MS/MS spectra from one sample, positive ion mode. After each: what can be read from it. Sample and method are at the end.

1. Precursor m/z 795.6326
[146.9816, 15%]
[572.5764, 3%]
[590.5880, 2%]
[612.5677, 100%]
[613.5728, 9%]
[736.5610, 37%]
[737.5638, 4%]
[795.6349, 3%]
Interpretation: Ion C44H89N2NaO6P+, likely [M+Na]+ of C44H89N2O6P; structure open. Confidence 0.78. RT 1349 s.
Annotated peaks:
  795.6349 precursor
  736.5610 C41H80NNaO6P+
  146.9816 C2H5NaO4P+

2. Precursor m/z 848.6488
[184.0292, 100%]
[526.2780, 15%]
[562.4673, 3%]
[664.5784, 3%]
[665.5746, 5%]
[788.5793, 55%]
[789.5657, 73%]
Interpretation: Ion formula probably C50H91NO7P+. This scan alone may not settle the call. RT 1352 s.

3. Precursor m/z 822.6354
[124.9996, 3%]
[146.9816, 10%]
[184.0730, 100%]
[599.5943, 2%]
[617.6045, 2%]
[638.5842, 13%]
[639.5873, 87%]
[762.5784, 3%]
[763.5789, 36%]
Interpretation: Tentatively the lipid PC O-40:5 (C48H88NO7P, [M+H]+). Confidence 0.56. RT 1354 s.
Annotated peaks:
  639.5873 C47H75+
  638.5842 C43H76NO2+
  184.0730 C5H15NO4P+

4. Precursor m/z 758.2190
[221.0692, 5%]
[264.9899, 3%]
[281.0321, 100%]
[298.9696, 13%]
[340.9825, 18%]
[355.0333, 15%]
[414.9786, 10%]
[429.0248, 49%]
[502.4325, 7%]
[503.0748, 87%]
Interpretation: Likely siloxane background ion. This scan alone may not settle the call. Confidence 0.93. RT 1356 s.

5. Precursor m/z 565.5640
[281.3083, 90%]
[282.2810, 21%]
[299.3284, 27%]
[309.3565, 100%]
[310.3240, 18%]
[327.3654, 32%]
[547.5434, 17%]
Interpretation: The ion is C36H73N2O2+. This scan alone may not settle the call. RT 1357 s.

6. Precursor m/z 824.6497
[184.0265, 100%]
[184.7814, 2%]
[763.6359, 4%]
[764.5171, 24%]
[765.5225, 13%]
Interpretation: The ion is C48H91NO7P+. This scan alone may not settle the call. Much of the strong signal is not assigned to this ion. RT 1361 s.

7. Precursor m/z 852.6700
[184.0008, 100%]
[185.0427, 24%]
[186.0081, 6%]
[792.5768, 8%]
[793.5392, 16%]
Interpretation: Ion formula probably C50H93NO7P+. The selected precursor is its M+2 isotope peak. Confidence 0.52. RT 1362 s.

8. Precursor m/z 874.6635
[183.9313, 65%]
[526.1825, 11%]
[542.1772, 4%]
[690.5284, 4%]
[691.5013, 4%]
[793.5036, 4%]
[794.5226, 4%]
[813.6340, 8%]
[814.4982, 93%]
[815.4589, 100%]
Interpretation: Ion formula probably C52H93NO7P+. This scan alone may not settle the call. Much of the strong signal is not assigned to this ion. RT 1362 s.

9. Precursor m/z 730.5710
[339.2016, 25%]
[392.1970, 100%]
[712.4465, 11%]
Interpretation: Ion formula probably C41H81NO7P+. This scan alone may not settle the call. RT 1365 s.

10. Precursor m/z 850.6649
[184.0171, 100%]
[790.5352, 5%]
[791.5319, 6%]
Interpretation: The ion is C50H93NO7P+. This scan alone may not settle the call. RT 1367 s.

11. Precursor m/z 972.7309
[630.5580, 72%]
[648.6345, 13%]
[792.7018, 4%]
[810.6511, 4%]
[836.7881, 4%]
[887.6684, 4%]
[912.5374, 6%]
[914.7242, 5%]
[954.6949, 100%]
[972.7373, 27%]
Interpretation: The ion is C54H102NO13+. Likely class: Sphingolipids. This scan alone may not settle the call. Confidence 0.97. RT 1367 s.
Annotated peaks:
  972.7373 precursor
  954.6949 C54H98O13+•
  914.7242 C52H100NO11+
  630.5580 C41H74O4+•

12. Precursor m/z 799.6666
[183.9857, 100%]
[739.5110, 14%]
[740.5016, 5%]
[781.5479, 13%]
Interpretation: Ion formula probably C46H92N2O6P+. This scan alone may not settle the call. Much of the strong signal is not assigned to this ion. RT 1371 s.

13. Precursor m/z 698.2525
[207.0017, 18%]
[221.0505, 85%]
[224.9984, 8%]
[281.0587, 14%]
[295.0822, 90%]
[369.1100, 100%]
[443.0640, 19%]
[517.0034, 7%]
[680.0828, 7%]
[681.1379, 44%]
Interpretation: Likely siloxane background ion. This scan alone may not settle the call. Confidence 0.93. RT 1375 s.

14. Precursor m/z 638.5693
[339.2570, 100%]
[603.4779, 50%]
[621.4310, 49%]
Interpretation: Ion formula probably C39H76NO5+. RT 1389 s.

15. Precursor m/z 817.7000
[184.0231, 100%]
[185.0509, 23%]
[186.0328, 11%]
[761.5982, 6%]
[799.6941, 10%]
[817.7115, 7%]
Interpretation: Ion formula probably C47H96N2O6P+. The selected precursor is its M+2 isotope peak. RT 1401 s.

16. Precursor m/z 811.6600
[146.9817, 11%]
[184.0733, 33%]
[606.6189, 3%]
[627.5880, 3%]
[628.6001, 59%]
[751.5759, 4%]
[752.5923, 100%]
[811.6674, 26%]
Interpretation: Likely the lipid SM 40:0;O2 (C45H93N2O6P, [M+Na]+). Confidence 0.77. RT 1408 s.
Annotated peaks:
  811.6674 precursor
  752.5923 C42H84NNaO6P+
  146.9817 C2H5NaO4P+

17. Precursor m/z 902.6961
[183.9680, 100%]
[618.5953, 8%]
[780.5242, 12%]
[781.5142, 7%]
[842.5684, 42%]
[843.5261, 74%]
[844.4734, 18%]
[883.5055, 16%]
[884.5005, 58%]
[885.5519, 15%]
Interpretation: Ion formula probably C54H97NO7P+. This scan alone may not settle the call. Much of the strong signal is not assigned to this ion. RT 1409 s.

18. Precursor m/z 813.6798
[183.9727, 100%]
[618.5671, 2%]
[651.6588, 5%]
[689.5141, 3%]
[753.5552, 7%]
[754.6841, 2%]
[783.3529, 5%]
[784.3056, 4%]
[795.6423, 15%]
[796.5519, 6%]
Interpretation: The ion is C47H94N2O6P+. This scan alone may not settle the call. Much of the strong signal is not assigned to this ion. RT 1417 s.

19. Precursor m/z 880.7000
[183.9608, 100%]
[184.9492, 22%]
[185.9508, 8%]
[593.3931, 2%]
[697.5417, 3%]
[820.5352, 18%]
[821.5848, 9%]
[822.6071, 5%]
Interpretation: Ion formula probably C52H97NO7P+. The selected precursor is its M+2 isotope peak. RT 1425 s.

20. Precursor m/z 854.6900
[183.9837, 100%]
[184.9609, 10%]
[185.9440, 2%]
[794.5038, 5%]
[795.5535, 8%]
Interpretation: Ion formula probably C50H95NO7P+. The selected precursor is its M+2 isotope peak. RT 1426 s.

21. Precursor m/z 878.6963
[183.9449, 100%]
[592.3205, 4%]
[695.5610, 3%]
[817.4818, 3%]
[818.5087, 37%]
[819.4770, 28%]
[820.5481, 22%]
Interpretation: Ion formula probably C52H97NO7P+. This scan alone may not settle the call. Much of the strong signal is not assigned to this ion. RT 1427 s.

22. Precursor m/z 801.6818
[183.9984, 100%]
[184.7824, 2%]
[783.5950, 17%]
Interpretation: Ion formula probably C46H94N2O6P+. This scan alone may not settle the call. RT 1428 s.

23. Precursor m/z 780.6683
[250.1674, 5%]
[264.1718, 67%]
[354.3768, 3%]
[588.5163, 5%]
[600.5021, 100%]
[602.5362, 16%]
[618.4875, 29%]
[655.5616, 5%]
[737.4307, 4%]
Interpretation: The ion is C47H90NO7+. This scan alone may not settle the call. Much of the strong signal is not assigned to this ion. RT 1428 s.

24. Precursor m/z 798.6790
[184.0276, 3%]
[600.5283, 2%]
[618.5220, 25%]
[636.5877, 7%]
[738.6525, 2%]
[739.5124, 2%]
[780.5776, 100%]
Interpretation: Ion formula probably C47H92NO8+. This scan alone may not settle the call. Much of the strong signal is not assigned to this ion. RT 1430 s.

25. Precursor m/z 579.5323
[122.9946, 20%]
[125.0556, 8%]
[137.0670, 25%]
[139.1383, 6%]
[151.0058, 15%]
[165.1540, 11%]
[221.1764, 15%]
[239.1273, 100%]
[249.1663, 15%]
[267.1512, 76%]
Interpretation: The ion is C37H71O4+. This scan alone may not settle the call. RT 1438 s.

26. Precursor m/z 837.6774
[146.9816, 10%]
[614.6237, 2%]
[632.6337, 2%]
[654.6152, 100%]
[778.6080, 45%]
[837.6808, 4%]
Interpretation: Likely the lipid SM 42:1;O2 (C47H95N2O6P, [M+Na]+). Confidence 0.83. RT 1441 s.
Annotated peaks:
  837.6808 precursor
  778.6080 C44H86NNaO6P+
  146.9816 C2H5NaO4P+

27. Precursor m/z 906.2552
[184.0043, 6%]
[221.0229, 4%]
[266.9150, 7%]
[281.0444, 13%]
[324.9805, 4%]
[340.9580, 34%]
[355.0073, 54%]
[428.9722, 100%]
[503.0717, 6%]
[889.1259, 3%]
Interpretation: Likely siloxane background ion. This scan alone may not settle the call. Confidence 0.93. RT 1443 s.

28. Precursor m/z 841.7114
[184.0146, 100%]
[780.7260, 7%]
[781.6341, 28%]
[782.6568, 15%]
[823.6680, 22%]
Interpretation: Likely the lipid SM 44:2;O2 (C49H97N2O6P, [M+H]+). This scan alone may not settle the call. Confidence 0.84. RT 1449 s.
Annotated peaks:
  781.6341 C46H88NO6P+•
  184.0146 C7H7NO3P+

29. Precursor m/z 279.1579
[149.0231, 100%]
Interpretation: Ion C16H23O4+, likely [M+H]+ of C16H22O4; structure open. Confidence 0.77. RT 1449 s.
Annotated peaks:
  149.0231 C8H5O3+
Possible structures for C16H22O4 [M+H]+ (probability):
  0.27 Dibutyl phthalate, CCCCOC(=O)c1ccccc1C(=O)OCCCC
  0.06 Diisobutyl phthalate, CC(C)COC(=O)c1ccccc1C(=O)OCC(C)C
  0.05 Octyl hydrogen phthalate, CCCCCCCCOC(=O)c1ccccc1C(=O)O
  0.62 none of these

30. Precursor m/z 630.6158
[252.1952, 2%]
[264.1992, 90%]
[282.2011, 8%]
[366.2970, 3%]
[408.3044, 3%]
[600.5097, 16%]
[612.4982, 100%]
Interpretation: The ion is C42H80NO2+. This scan alone may not settle the call. Much of the strong signal is not assigned to this ion. RT 1454 s.

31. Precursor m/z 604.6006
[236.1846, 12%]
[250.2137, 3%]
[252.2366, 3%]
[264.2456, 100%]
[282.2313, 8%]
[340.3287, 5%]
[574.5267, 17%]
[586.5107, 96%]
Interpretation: Likely inorganic or metal-containing ion. Confidence 0.80. RT 1456 s.

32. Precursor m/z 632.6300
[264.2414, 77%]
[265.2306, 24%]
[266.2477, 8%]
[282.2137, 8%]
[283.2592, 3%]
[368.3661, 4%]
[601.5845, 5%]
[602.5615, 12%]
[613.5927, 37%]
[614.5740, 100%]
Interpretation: The ion is C42H82NO2+. This scan alone may not settle the call. Much of the strong signal is not assigned to this ion. RT 1457 s.

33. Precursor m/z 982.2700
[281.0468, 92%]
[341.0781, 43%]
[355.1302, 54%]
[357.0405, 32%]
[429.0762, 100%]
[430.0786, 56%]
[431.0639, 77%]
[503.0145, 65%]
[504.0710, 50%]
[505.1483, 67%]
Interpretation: Likely siloxane background ion. This scan alone may not settle the call. Confidence 0.93. RT 1465 s.

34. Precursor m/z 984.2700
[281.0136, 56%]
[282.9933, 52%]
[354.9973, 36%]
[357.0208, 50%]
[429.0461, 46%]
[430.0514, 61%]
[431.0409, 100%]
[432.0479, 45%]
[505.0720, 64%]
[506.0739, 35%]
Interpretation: Likely siloxane background ion. This scan alone may not settle the call. Confidence 0.93. RT 1466 s.

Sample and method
Sample origin: Homo sapiens
MS platform: LTQ Velos ETD
Study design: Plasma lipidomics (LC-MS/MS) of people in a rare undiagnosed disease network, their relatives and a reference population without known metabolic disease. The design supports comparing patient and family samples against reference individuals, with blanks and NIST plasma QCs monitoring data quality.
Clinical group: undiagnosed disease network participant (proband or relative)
Material: blood plasma
Method: LC-MS/MS lipidomics positive mode
Project: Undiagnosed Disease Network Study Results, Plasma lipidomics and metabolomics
